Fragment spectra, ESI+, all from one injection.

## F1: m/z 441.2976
57.0702:5[C4H9+] 60.9617:6 69.0702:8[C5H9+] 72.9759:5 79.0189:5[C5H3O+] 81.0699:8[C6H9+] 83.0856:10[C6H11+] 95.0856:11[C7H11+] 97.1012:12[C7H13+] 103.1014:5 109.1014:14[C8H13+] 110.1081:5 117.0547:8[C5H9O3+] 121.1009:8[C9H13+] 135.1169:10[C10H15+] 143.0915:5 149.1328:6[C11H17+] 159.0654:100[C7H11O4+] 181.9017:5 254.9184:6 265.2526:17[C18H33O+] 381.3002:66[C23H41O4+ (loss of C3HNa)] 441.2959:43[C26H42NaO4+ precursor]
Tentatively Diisononyl phthalate, CC(C)CCCCCCOC(=O)c1ccccc1C(=O)OCCCCCCC(C)C or a related isomer (C26H42O4, [M+Na]+). Likely class: Benzene and substituted derivatives. This ion alone may not settle the call. Retention 26.2 min.

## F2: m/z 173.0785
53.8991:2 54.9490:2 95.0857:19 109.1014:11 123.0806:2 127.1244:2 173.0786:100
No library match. Formula: undetermined. Retention 26.7 min.

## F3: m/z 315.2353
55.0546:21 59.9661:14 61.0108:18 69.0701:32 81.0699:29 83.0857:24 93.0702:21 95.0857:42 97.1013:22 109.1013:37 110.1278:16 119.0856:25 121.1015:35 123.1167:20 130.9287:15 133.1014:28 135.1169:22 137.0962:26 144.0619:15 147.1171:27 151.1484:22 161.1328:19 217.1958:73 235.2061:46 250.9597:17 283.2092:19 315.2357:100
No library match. Candidate ion formulas, none certain: C18H35O2S+, score 0.89. Under C18H35O2S+: fragments: 283.2092 C17H31OS+, 235.2061 C16H27O+, 217.1958 C16H25+, 161.1328 C12H17+, 151.1484 C11H19+, 147.1171 C11H15+, 137.0962 C9H13O+, 135.1169 C10H15+, 133.1014 C10H13+, 123.1167 C9H15+, 121.1015 C9H13+, 119.0856 C9H11+, 109.1013 C8H13+, 97.1013 C7H13+, 95.0857 C7H11+, 93.0702 C7H9+, 83.0857 C6H11+, 81.0699 C6H9+, 69.0701 C5H9+, 61.0108 C2H5S+, 55.0546 C4H7+. Precursor loses CH4O to 283.2092. Retention 26.1 min.

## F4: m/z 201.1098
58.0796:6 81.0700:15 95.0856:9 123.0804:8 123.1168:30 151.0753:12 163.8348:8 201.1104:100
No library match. Formula: undetermined. Retention 26.9 min.

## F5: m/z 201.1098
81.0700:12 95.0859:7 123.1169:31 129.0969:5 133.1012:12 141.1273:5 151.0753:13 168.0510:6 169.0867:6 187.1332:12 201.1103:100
Best ion formula, uncertain: C8H18NaO4+. The call may need more than this one scan. Retention 26.2 min.

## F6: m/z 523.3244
66.9320:1 75.8855:1 77.8913:1 111.8530:1 181.0473:2[C7H10NaO4+] 194.0843:1 222.9077:1 227.7929:1 292.1389:1 365.2668:10[C20H38NaO4+] 377.8329:1 381.3006:5[C23H41O4+] 388.0574:1 402.0762:1 403.2823:5[C23H40NaO4+] 459.0198:1 463.3032:36[C25H44NaO6+ (loss of C2H4O2)] 523.3246:100[C27H48NaO8+ precursor]
Ion C27H48NaO8+, likely [M+Na]+ of C27H48O8; structure open. Retention 26.4 min.
Chance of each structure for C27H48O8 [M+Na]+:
- 2,3-diacetyloxypropyl 12-acetyloxyoctadecanoate, CCCCCCC(CCCCCCCCCCC(=O)OCC(COC(C)=O)OC(C)=O)OC(C)=O 30%
- 1,3-diacetyloxypropan-2-yl 12-acetyloxyoctadecanoate, CCCCCCC(CCCCCCCCCCC(=O)OC(COC(C)=O)COC(C)=O)OC(C)=O 13%
- CCCCCCCC(CCCCCCCCCC(=O)OCC(COC(C)=O)OC(C)=O)OC(C)=O 10%
- 2,3-diacetyloxypropyl 10-acetyloxyoctadecanoate, CCCCCCCCC(CCCCCCCCC(=O)OCC(COC(C)=O)OC(C)=O)OC(C)=O 5%
- 2,3-diacetyloxypropyl 3-acetyloxyoctadecanoate, CCCCCCCCCCCCCCCC(CC(=O)OCC(COC(C)=O)OC(C)=O)OC(C)=O 4%
- none of these 38%

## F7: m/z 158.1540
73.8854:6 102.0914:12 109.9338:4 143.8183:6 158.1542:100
Ion C9H20NO+, likely [M+H]+ of C9H19NO; structure open. Retention 26.9 min.

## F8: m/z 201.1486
54.9214:19 74.9616:19 81.0700:49[C6H9+] 95.0857:25[C7H11+] 123.0805:22[C8H11O+ (loss of C3H10O2)] 123.1170:100[C9H15+ (loss of C2H6O3)] 133.1012:33[C10H13+ (loss of CH8O3)] 141.0910:24[C8H13O2+ (loss of C3H8O)] 151.0753:43 151.1121:21[C10H15O+ (loss of CH6O2)] 167.8402:26 169.1223:32[C10H17O2+ (loss of CH4O)] 187.1330:25[C10H19O3+ (loss of CH2)] 201.1476:35[C11H21O3+ precursor]
Ion C11H21O3+, likely [M+H]+ of C11H20O3; structure open. Retention 27.0 min.

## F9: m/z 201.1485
81.0701:29[C6H9+] 95.0855:17[C7H11+] 95.1307:16 123.0805:30[C8H11O+ (loss of C3H10O2)] 123.1169:100[C9H15+ (loss of C2H6O3)] 151.0758:27 151.1117:22[C10H15O+ (loss of CH6O2)] 175.0047:17 187.1329:51[C10H19O3+ (loss of CH2)] 195.7656:17 201.1473:21[C11H21O3+ precursor]
Ion C11H21O3+, likely [M+H]+ of C11H20O3; structure open. Retention 27.6 min.

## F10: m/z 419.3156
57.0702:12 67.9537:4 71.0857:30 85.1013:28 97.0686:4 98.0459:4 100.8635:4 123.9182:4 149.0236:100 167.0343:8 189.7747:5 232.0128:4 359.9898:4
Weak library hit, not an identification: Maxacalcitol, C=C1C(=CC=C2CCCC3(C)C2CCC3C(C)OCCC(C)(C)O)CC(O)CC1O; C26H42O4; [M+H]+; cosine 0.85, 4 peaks. Candidate ion formulas, none certain: C26H43O4+, score 0.88. Top candidate: [M+H]+ of C26H42O4. Under C26H43O4+: fragment formulas: 167.0343 C8H7O4+, 149.0236 C8H5O3+, 85.1013 C6H13+, 71.0857 C5H11+, 57.0702 C4H9+. Retention 27.3 min.

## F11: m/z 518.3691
55.0118:3 59.0898:4 103.1175:4 104.8530:4 159.0653:100[C7H11O4+] 265.2532:6[C18H33O+] 280.3031:4 299.3076:5 362.0364:4 377.9197:4 381.3000:53[C23H41O4+]
Tentatively 2,3-diacetyloxypropyl 9-acetyloxyoctadecanoate, CCCCCCCCCC(CCCCCCCC(=O)OCC(COC(C)=O)OC(C)=O)OC(C)=O or a related isomer (C27H48O8, [M+NH4]+). Retention 26.7 min.
Chance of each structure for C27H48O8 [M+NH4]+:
- 2,3-diacetyloxypropyl 12-acetyloxyoctadecanoate, CCCCCCC(CCCCCCCCCCC(=O)OCC(COC(C)=O)OC(C)=O)OC(C)=O 30%
- 1,3-diacetyloxypropan-2-yl 12-acetyloxyoctadecanoate, CCCCCCC(CCCCCCCCCCC(=O)OC(COC(C)=O)COC(C)=O)OC(C)=O 7%
- CCCCCCCC(CCCCCCCCCC(=O)OCC(COC(C)=O)OC(C)=O)OC(C)=O 6%
- 2,3-diacetyloxypropyl 9-acetyloxyoctadecanoate, CCCCCCCCCC(CCCCCCCC(=O)OCC(COC(C)=O)OC(C)=O)OC(C)=O 4%
- 1,3-diacetyloxypropan-2-yl 10-acetyloxyoctadecanoate, CCCCCCCCC(CCCCCCCCC(=O)OC(COC(C)=O)COC(C)=O)OC(C)=O 3%
- none of these 50%

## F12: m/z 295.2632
55.0546:10[C4H7+] 57.0702:13[C4H9+] 67.0544:23[C5H7+] 69.0700:31[C5H9+] 81.0700:46[C6H9+] 83.0856:31[C6H11+] 93.0700:19[C7H9+] 95.0856:45[C7H11+] 97.0649:10[C6H9O+] 97.1012:42[C7H13+] 105.0700:12[C8H9+] 107.0856:13[C8H11+] 109.1012:41[C8H13+] 111.1168:15[C8H15+] 119.0857:30[C9H11+] 121.1014:26[C9H13+] 123.1167:24[C9H15+] 133.1014:34[C10H13+] 135.1169:23[C10H15+] 137.0962:12[C9H13O+] 137.1326:12[C10H17+] 139.1116:10[C9H15O+] 147.1167:28[C11H15+] 149.0240:10 149.1327:21[C11H17+] 161.1322:31[C12H17+] 163.1479:21[C12H19+] 165.1640:10[C12H21+] 175.1483:26 179.1798:13[C13H23+] 189.1641:17 216.7463:22 221.2263:10[C16H29+ (loss of C3H6O2)] 245.2266:100[C18H29+ (loss of CH6O2)] 263.2372:91[C18H31O+ (loss of CH4O)] 295.2634:14[C19H35O2+ precursor]
Tentatively the lipid FA 18:1;O methyl ester (C19H36O3, [M+H-H2O]+). Retention 27.3 min.

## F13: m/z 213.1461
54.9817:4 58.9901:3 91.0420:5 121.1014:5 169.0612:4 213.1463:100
The ion is C10H22NaO3+. This ion alone may not settle the call. Retention 27.0 min.

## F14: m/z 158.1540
102.0913:11[C5H12NO+ (loss of C4H8)] 145.9893:4 158.1540:100[C9H20NO+ precursor]
Ion C9H20NO+, likely [M+H]+ of C9H19NO; structure open. A better scan would help confirm this. Retention 27.6 min.

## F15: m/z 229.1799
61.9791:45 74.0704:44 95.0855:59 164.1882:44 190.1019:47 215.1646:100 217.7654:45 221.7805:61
Ion C13H25O3+, likely [M+H]+ of C13H24O3; structure open. Retention 27.6 min.

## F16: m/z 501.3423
57.0338:3 69.0700:5[C5H9+] 81.0699:4 83.0856:5[C6H11+] 95.0855:8[C7H11+] 97.1011:4 109.1011:5[C8H13+] 117.0546:4 121.1012:3 135.1168:5[C10H15+] 159.0653:100[C7H11O4+] 247.2422:4 265.2529:10[C18H33O+] 381.3001:85[C23H41O4+] 441.3199:3
Ion C27H49O8+, likely [M+H]+ of C27H48O8; structure open. Retention 26.0 min.
Chance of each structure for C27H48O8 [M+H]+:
- 2,3-diacetyloxypropyl 12-acetyloxyoctadecanoate, CCCCCCC(CCCCCCCCCCC(=O)OCC(COC(C)=O)OC(C)=O)OC(C)=O 30%
- CCCCCCCC(CCCCCCCCCC(=O)OCC(COC(C)=O)OC(C)=O)OC(C)=O 8%
- 1,3-diacetyloxypropan-2-yl 12-acetyloxyoctadecanoate, CCCCCCC(CCCCCCCCCCC(=O)OC(COC(C)=O)COC(C)=O)OC(C)=O 5%
- none of these 57%

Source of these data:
Source given for the study: environmental samples
Study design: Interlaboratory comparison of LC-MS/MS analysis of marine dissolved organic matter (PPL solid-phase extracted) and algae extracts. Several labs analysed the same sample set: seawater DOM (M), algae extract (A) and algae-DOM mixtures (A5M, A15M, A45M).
Method: laboratory 24
Material: algae extract 45% in marine DOM
Extract: PPL solid-phase extraction
Project: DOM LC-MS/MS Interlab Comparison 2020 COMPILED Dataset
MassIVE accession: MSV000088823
